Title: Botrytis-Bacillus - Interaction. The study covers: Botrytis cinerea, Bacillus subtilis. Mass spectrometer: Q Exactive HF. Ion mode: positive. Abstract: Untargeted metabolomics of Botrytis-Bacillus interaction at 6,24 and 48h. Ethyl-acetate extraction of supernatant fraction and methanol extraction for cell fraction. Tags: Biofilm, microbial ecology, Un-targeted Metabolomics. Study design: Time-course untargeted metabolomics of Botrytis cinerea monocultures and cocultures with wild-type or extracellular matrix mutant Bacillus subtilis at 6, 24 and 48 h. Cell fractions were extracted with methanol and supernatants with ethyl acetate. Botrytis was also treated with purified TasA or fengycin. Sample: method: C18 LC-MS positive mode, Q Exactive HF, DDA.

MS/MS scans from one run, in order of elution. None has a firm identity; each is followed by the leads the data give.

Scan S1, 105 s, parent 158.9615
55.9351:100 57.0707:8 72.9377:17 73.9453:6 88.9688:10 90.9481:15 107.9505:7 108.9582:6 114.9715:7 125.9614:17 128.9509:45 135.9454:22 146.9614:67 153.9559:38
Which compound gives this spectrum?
Likely inorganic or metal-containing ion. Estimated probability 0.80.

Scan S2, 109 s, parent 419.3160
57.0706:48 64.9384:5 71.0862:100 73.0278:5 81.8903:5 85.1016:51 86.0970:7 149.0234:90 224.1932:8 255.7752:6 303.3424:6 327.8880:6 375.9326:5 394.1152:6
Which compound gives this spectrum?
Likely formula C26H42O4 ([M+H]+, ion C26H43O4+). Class: Benzene and substituted derivatives. Estimated probability 0.96.
Structure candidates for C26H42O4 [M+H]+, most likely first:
  Diisononyl phthalate, CC(C)CCCCCCOC(=O)c1ccccc1C(=O)OCCCCCCC(C)C 0.30
  Bis(3,5,5-trimethylhexyl) phthalate, CC(CCOC(=O)c1ccccc1C(=O)OCCC(C)CC(C)(C)C)CC(C)(C)C 0.05
  bis(2,4-dimethylheptyl) benzene-1,2-dicarboxylate, CCCC(C)CC(C)COC(=O)c1ccccc1C(=O)OCC(C)CC(C)CCC 0.03
  not listed 0.62
Peaks:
  57.0706 C4H9+
  71.0862 C5H11+
  73.0278 C3H5O2+
  85.1016 C6H13+
  149.0234 C8H5O3+

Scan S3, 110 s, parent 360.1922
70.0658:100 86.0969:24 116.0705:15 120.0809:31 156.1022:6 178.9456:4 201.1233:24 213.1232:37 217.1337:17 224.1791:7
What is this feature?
[M+H]+ of C19H25N3O4; a weak lead is Phe-Pro-Pro, NC(Cc1ccccc1)C(=O)N1CCCC1C(=O)N1CCCC1C(=O)O or something close to it. Class: Polypeptides. Estimated probability 0.70.
Structure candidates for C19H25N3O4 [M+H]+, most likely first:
  Phe-Pro-Pro, NC(Cc1ccccc1)C(=O)N1CCCC1C(=O)N1CCCC1C(=O)O 0.70
  not listed 0.30
Peaks:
  70.0658 C4H8N+
  86.0969 C5H12N+
  116.0705 C5H10NO2+
  120.0809 C8H10N+
  156.1022 C8H14NO2+
  201.1233 C9H17N2O3+ (C10H9NO lost)
  213.1232 C10H17N2O3+ (C9H9NO lost)
  217.1337 C13H17N2O+ (C6H9NO3 lost)

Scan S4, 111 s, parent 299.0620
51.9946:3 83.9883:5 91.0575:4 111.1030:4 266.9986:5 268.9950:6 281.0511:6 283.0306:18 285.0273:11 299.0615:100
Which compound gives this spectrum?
Likely metal adduct ion. Estimated probability 0.52.

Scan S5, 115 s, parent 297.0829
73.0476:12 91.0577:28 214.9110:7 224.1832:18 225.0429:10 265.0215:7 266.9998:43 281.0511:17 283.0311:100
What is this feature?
Reads as iron adduct ion (FeC10H25O4S+). Estimated probability 0.68.

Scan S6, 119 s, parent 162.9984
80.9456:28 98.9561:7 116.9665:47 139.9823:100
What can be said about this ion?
Likely inorganic or metal-containing ion. Estimated probability 0.80.

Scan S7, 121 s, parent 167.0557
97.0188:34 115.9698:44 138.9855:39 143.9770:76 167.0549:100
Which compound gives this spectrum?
Likely inorganic or metal-containing ion. A better scan would help confirm this. Estimated probability 0.78.

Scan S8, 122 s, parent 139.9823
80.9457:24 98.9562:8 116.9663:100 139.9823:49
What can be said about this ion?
Likely inorganic or metal-containing ion. Estimated probability 0.80.

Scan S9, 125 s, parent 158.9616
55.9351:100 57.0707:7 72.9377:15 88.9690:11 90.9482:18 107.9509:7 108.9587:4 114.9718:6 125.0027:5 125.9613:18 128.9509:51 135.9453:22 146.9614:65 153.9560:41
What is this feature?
Likely inorganic or metal-containing ion. Estimated probability 0.80.

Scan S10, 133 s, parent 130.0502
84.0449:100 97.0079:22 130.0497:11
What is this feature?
Likely formula C5H7NO3 ([M+H]+, ion C5H8NO3+). Estimated probability 0.77.
Structure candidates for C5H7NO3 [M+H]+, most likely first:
  Pyroglutamic acid, O=C1CCC(C(=O)O)N1 0.27
  not listed 0.73
Peaks:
  84.0449 C4H6NO+ (CH2O2 lost)
  130.0497 C5H8NO3+ precursor

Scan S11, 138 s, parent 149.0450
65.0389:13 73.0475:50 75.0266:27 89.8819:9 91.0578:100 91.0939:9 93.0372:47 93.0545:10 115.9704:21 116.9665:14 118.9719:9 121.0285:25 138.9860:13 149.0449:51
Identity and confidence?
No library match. No formula scored well. By mass alone: 93.0545 C3H9O3+.

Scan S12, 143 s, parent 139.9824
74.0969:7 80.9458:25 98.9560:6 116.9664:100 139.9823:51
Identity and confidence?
Likely inorganic or metal-containing ion. Estimated probability 0.80.

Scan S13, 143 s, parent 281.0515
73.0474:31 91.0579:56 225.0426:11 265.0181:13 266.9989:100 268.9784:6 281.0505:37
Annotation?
Likely siloxane background ion. Estimated probability 0.95.

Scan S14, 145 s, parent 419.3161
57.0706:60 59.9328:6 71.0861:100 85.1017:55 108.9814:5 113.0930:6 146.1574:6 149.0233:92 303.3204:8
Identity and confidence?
Likely formula C26H42O4 ([M+H]+, ion C26H43O4+). Class: Benzene and substituted derivatives. Estimated probability 0.97.
Structure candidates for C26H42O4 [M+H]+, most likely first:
  Diisononyl phthalate, CC(C)CCCCCCOC(=O)c1ccccc1C(=O)OCCCCCCC(C)C 0.30
  Bis(3,5,5-trimethylhexyl) phthalate, CC(CCOC(=O)c1ccccc1C(=O)OCCC(C)CC(C)(C)C)CC(C)(C)C 0.05
  bis(2,4-dimethylheptyl) benzene-1,2-dicarboxylate, CCCC(C)CC(C)COC(=O)c1ccccc1C(=O)OCC(C)CC(C)CCC 0.03
  not listed 0.62
Peaks:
  57.0706 C4H9+
  71.0861 C5H11+
  85.1017 C6H13+
  149.0233 C8H5O3+

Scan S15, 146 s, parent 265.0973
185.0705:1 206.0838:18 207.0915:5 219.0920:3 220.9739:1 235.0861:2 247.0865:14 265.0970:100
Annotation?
[M+H]+ of C16H12N2O2, probably Perlolyrine, OCc1ccc(-c2nccc3c2[nH]c2ccccc23)o1. Estimated probability 0.73.
Structure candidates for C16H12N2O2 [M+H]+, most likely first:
  Perlolyrine, OCc1ccc(-c2nccc3c2[nH]c2ccccc23)o1 0.73
  not listed 0.27
Peaks:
  185.0705 C11H9N2O+ (C5H4O lost)
  206.0838 C14H10N2+•
  207.0915 C14H11N2+ (C2H2O2 lost)
  219.0920 C15H11N2+ (CH2O2 lost)
  247.0865 C16H11N2O+ (H2O lost)
  265.0970 C16H13N2O2+ precursor

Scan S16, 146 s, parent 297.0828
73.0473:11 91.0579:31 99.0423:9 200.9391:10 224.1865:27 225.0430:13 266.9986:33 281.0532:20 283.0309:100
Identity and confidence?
Reads as iron adduct ion (FeC10H25O4S+). Estimated probability 0.68.

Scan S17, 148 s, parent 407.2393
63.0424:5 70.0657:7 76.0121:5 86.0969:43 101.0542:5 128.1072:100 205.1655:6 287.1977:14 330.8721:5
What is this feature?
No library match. Tentative formulas, best first: C18H35N2O8+ (67% of fragment height). By mass alone: 128.1072 C7H14NO+, 86.0969 C5H12N+, 70.0657 C4H8N+.

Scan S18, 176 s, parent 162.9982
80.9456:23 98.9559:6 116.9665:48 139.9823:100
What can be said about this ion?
Likely inorganic or metal-containing ion. Estimated probability 0.80.

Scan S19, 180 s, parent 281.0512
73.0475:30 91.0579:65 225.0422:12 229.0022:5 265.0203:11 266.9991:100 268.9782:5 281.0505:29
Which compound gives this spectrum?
Likely siloxane background ion. Estimated probability 0.95.

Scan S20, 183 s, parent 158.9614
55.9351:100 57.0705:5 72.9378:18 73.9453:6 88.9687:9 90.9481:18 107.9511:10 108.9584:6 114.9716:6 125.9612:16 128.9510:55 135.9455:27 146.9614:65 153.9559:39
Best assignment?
Likely inorganic or metal-containing ion. Estimated probability 0.80.

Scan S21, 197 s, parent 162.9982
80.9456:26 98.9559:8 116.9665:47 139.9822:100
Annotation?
Likely inorganic or metal-containing ion. Estimated probability 0.80.

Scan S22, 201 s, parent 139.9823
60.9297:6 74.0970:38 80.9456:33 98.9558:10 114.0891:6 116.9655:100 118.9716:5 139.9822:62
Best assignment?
Likely inorganic or metal-containing ion. Estimated probability 0.80.

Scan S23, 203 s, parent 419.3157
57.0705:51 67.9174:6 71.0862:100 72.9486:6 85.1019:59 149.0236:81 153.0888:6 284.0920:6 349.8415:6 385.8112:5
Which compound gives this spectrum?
Likely formula C26H42O4 ([M+H]+, ion C26H43O4+). Class: Benzene and substituted derivatives. Estimated probability 0.97.
Structure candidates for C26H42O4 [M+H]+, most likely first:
  Diisononyl phthalate, CC(C)CCCCCCOC(=O)c1ccccc1C(=O)OCCCCCCC(C)C 0.30
  Bis(3,5,5-trimethylhexyl) phthalate, CC(CCOC(=O)c1ccccc1C(=O)OCCC(C)CC(C)(C)C)CC(C)(C)C 0.05
  bis(2,4-dimethylheptyl) benzene-1,2-dicarboxylate, CCCC(C)CC(C)COC(=O)c1ccccc1C(=O)OCC(C)CC(C)CCC 0.03
  not listed 0.62
Peaks:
  57.0705 C4H9+
  71.0862 C5H11+
  85.1019 C6H13+
  149.0236 C8H5O3+

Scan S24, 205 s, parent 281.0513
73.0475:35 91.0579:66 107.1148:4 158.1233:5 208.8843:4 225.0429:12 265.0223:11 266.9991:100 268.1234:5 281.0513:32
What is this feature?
Likely siloxane background ion. Estimated probability 0.95.

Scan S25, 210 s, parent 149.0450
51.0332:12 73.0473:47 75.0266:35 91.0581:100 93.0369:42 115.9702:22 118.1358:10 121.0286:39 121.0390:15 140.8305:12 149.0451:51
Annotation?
Best ion formula, uncertain: C5H9O5+. A better scan would help confirm this. Some main peaks are unassigned, so the spectrum may be mixed.

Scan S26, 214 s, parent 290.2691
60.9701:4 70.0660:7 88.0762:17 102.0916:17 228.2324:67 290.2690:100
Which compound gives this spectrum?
[M+H]+ of C16H35NO3; a weak lead is 2-[decyl-[2-(2-hydroxyethoxy)ethyl]amino]ethanol, CCCCCCCCCCN(CCO)CCOCCO or something close to it. Class: Organonitrogen compounds. Estimated probability 0.69.
Structure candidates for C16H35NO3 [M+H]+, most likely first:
  2-[decyl-[2-(2-hydroxyethoxy)ethyl]amino]ethanol, CCCCCCCCCCN(CCO)CCOCCO 0.69
  not listed 0.31
Peaks:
  70.0660 C4H8N+
  88.0762 C4H10NO+
  102.0916 C5H12NO+ (C11H24O2 lost)
  228.2324 C14H30NO+ (C2H6O2 lost)
  290.2690 C16H36NO3+ precursor

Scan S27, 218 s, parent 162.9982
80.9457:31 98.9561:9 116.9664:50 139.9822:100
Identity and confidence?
Likely inorganic or metal-containing ion. Estimated probability 0.80.

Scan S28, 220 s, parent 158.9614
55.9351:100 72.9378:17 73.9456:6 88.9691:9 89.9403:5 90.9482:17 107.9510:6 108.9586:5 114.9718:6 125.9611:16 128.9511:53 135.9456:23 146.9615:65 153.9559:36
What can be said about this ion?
Likely inorganic or metal-containing ion. Estimated probability 0.80.

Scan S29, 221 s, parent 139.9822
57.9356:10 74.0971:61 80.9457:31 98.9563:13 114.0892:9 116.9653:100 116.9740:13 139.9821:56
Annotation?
Likely inorganic or metal-containing ion. Estimated probability 0.80.
